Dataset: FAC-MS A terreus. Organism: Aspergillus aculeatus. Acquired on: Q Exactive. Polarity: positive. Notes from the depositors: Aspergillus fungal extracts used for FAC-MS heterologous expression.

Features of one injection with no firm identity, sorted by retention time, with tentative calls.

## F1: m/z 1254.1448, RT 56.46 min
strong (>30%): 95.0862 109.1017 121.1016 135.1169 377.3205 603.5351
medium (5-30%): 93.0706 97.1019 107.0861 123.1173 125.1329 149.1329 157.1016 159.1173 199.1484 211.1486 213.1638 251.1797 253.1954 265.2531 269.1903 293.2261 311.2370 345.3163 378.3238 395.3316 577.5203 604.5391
Low-mass fragments fit 159.1173 C12H15+, 157.1016 C12H13+, 149.1329 C11H17+, 125.1329 C9H17+, 123.1173 C9H15+, 121.1016 C9H13+, 109.1017 C8H13+, 107.0861 C8H11+, 97.1019 C7H13+, 95.0862 C7H11+, 93.0706 C7H9+.

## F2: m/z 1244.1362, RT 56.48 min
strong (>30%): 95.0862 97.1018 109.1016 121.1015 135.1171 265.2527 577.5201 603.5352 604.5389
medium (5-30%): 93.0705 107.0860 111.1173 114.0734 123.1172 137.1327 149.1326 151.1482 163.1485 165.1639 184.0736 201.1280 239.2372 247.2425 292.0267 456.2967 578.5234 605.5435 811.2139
Low-mass fragments fit 165.1639 C12H21+, 163.1485 C12H19+, 151.1482 C11H19+, 149.1326 C11H17+, 137.1327 C10H17+, 123.1172 C9H15+, 121.1015 C9H13+, 111.1173 C8H15+, 109.1016 C8H13+, 107.0860 C8H11+, 97.1018 C7H13+, 95.0862 C7H11+, 93.0705 C7H9+.

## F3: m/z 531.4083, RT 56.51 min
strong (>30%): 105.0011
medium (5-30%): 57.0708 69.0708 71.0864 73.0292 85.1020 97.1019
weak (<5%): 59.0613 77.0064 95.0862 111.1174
Low-mass fragments fit 97.1019 C7H13+, 85.1020 C6H13+, 73.0292 C3H5O2+, 71.0864 C5H11+, 69.0708 C5H9+, 57.0708 C4H9+. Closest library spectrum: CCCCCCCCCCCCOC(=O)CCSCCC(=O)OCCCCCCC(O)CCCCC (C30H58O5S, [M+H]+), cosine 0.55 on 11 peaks; too weak to name it.

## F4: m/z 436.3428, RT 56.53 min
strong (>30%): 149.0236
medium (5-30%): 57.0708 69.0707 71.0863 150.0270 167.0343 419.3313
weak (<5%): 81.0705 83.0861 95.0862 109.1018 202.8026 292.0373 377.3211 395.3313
Low-mass fragments fit 71.0863 C5H11+, 69.0707 C5H9+, 57.0708 C4H9+.

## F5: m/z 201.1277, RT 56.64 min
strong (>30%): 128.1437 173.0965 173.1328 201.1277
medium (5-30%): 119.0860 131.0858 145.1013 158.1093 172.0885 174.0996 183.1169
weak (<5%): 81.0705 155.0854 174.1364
Low-mass fragments fit 145.1013 C11H13+, 131.0858 C10H11+, 128.1437 C8H18N+, 119.0860 C9H11+.

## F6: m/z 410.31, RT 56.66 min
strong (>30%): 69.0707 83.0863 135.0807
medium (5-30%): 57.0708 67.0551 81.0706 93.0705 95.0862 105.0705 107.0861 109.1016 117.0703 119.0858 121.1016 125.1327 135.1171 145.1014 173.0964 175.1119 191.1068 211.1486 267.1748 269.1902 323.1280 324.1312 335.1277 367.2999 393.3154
Low-mass fragments fit 145.1014 C11H13+, 125.1327 C9H17+, 121.1016 C9H13+, 119.0858 C9H11+, 117.0703 C9H9+, 109.1016 C8H13+, 107.0861 C8H11+, 105.0705 C8H9+, 95.0862 C7H11+, 93.0705 C7H9+, 83.0863 C6H11+, 81.0706 C6H9+, 69.0707 C5H9+, 67.0551 C5H7+, 57.0708 C4H9+.

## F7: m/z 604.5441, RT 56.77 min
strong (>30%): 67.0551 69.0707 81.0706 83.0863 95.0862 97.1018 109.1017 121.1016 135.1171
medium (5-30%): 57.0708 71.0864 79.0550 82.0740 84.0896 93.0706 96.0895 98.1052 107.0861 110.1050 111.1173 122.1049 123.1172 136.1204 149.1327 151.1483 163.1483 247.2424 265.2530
Low-mass fragments fit 163.1483 C12H19+, 151.1483 C11H19+, 149.1327 C11H17+, 123.1172 C9H15+, 121.1016 C9H13+, 111.1173 C8H15+, 109.1017 C8H13+, 107.0861 C8H11+, 97.1018 C7H13+, 95.0862 C7H11+, 93.0706 C7H9+, 83.0863 C6H11+, 81.0706 C6H9+, 79.0550 C6H7+, 71.0864 C5H11+, 69.0707 C5H9+, 67.0551 C5H7+, 57.0708 C4H9+.

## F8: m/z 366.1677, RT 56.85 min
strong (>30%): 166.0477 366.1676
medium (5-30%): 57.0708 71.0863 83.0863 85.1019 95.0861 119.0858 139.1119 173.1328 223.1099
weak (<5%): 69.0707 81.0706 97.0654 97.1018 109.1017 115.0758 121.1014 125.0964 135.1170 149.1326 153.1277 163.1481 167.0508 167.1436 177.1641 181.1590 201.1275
Low-mass fragments fit 119.0858 C9H11+, 95.0861 C7H11+, 85.1019 C6H13+, 83.0863 C6H11+, 71.0863 C5H11+, 57.0708 C4H9+.

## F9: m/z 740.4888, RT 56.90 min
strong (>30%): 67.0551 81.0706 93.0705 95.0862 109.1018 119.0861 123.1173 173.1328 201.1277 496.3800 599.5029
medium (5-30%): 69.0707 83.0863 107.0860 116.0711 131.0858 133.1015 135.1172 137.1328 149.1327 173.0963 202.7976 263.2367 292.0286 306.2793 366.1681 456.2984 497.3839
Low-mass fragments fit 149.1327 C11H17+, 137.1328 C10H17+, 133.1015 C10H13+, 131.0858 C10H11+, 123.1173 C9H15+, 119.0861 C9H11+, 116.0711 C5H10NO2+, 109.1018 C8H13+, 107.0860 C8H11+, 95.0862 C7H11+, 93.0705 C7H9+, 83.0863 C6H11+, 81.0706 C6H9+, 69.0707 C5H9+, 67.0551 C5H7+.

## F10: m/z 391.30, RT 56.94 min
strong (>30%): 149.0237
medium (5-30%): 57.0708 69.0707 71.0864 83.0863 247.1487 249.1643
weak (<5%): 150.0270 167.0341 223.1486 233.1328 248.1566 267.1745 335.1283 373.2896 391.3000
Low-mass fragments fit 83.0863 C6H11+, 71.0864 C5H11+, 69.0707 C5H9+, 57.0708 C4H9+.

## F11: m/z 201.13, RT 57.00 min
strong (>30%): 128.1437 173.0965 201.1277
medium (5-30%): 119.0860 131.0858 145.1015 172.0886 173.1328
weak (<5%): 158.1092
Low-mass fragments fit 128.1437 C8H18N+.

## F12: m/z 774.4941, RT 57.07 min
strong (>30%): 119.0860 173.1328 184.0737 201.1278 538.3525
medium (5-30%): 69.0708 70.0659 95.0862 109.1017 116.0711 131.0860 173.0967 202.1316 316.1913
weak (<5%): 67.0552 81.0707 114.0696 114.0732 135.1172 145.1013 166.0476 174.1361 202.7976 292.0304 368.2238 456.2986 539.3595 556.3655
Low-mass fragments fit 131.0860 C10H11+, 119.0860 C9H11+, 116.0711 C5H10NO2+, 109.1017 C8H13+, 95.0862 C7H11+, 70.0659 C4H8N+, 69.0708 C5H9+.

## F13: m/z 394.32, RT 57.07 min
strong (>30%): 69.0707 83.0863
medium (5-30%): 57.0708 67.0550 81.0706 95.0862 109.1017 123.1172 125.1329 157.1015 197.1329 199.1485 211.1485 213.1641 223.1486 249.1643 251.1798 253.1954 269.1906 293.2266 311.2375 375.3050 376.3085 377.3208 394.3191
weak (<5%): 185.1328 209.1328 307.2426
Low-mass fragments fit 157.1015 C12H13+, 125.1329 C9H17+, 123.1172 C9H15+, 109.1017 C8H13+, 95.0862 C7H11+, 83.0863 C6H11+, 81.0706 C6H9+, 69.0707 C5H9+, 67.0550 C5H7+, 57.0708 C4H9+.

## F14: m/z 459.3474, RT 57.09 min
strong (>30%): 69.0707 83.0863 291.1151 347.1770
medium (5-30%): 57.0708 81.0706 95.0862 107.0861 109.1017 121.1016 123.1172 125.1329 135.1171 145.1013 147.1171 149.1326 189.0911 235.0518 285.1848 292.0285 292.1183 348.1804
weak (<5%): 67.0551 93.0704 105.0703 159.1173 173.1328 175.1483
Low-mass fragments fit 149.1326 C11H17+, 147.1171 C11H15+, 145.1013 C11H13+, 125.1329 C9H17+, 123.1172 C9H15+, 121.1016 C9H13+, 109.1017 C8H13+, 107.0861 C8H11+, 95.0862 C7H11+, 83.0863 C6H11+, 81.0706 C6H9+, 69.0707 C5H9+, 57.0708 C4H9+.

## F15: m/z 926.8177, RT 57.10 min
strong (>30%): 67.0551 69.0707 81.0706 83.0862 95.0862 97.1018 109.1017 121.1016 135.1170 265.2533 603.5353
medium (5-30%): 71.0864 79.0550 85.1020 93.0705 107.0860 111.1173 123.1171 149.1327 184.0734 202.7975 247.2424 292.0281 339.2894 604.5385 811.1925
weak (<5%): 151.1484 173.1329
Low-mass fragments fit 149.1327 C11H17+, 123.1171 C9H15+, 121.1016 C9H13+, 111.1173 C8H15+, 109.1017 C8H13+, 107.0860 C8H11+, 97.1018 C7H13+, 95.0862 C7H11+, 93.0705 C7H9+, 85.1020 C6H13+, 83.0862 C6H11+, 81.0706 C6H9+, 79.0550 C6H7+, 71.0864 C5H11+, 69.0707 C5H9+, 67.0551 C5H7+. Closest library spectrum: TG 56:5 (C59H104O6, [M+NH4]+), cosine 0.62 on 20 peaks; too weak to name it.

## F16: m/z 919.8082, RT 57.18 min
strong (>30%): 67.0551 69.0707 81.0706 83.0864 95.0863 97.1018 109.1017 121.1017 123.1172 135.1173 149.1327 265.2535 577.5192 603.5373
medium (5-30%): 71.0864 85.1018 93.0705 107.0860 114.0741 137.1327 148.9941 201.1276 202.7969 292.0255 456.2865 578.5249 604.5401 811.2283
Low-mass fragments fit 149.1327 C11H17+, 137.1327 C10H17+, 123.1172 C9H15+, 121.1017 C9H13+, 109.1017 C8H13+, 107.0860 C8H11+, 97.1018 C7H13+, 95.0863 C7H11+, 93.0705 C7H9+, 85.1018 C6H13+, 83.0864 C6H11+, 81.0706 C6H9+, 71.0864 C5H11+, 69.0707 C5H9+, 67.0551 C5H7+.

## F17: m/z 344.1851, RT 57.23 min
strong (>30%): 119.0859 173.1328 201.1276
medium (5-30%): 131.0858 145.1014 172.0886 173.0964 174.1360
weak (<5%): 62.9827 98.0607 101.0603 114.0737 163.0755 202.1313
Low-mass fragments fit 145.1014 C11H13+, 131.0858 C10H11+, 119.0859 C9H11+.

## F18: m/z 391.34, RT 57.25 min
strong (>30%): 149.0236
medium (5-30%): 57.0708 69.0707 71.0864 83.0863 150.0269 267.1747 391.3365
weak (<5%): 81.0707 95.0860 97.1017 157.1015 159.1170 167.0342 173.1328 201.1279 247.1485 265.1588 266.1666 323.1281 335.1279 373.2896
Low-mass fragments fit 83.0863 C6H11+, 71.0864 C5H11+, 69.0707 C5H9+, 57.0708 C4H9+. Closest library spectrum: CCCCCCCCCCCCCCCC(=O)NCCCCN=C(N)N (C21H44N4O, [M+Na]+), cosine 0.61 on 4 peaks; too weak to name it.

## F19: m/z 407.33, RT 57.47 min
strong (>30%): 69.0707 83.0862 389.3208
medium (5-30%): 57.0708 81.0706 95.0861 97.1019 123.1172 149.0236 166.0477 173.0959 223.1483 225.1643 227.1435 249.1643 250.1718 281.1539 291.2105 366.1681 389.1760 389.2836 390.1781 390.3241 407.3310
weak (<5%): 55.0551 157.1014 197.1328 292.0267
Low-mass fragments fit 123.1172 C9H15+, 97.1019 C7H13+, 95.0861 C7H11+, 83.0862 C6H11+, 81.0706 C6H9+, 69.0707 C5H9+, 57.0708 C4H9+.
